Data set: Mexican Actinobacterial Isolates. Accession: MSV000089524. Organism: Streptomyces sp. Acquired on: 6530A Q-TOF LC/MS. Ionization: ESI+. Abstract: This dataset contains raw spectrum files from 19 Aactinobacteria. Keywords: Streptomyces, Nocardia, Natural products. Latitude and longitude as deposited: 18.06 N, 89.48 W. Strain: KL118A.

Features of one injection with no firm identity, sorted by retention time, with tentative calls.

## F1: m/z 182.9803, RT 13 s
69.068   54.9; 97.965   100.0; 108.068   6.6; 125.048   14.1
Tentative composition C3H4ClN2O5+. A better scan would help confirm this.

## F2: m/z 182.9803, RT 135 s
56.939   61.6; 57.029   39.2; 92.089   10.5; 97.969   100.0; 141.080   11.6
Reads as inorganic or metal-containing ion. A better scan would help confirm this.

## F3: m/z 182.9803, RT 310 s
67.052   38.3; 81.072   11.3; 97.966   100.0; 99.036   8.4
Reads as inorganic or metal-containing ion. A better scan would help confirm this.

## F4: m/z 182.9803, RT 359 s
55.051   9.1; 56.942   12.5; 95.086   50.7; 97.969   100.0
Reads as inorganic or metal-containing ion.

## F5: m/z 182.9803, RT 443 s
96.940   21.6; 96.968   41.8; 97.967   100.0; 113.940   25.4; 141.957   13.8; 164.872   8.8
Reads as inorganic or metal-containing ion.

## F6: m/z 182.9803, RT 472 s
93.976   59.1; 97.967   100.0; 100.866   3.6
Reads as inorganic or metal-containing ion. A better scan would help confirm this.

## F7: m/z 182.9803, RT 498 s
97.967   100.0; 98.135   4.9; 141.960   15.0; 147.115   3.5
Reads as inorganic or metal-containing ion. A better scan would help confirm this.

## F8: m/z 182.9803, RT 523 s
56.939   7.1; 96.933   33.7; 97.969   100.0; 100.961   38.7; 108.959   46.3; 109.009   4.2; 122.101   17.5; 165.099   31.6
Reads as inorganic or metal-containing ion.
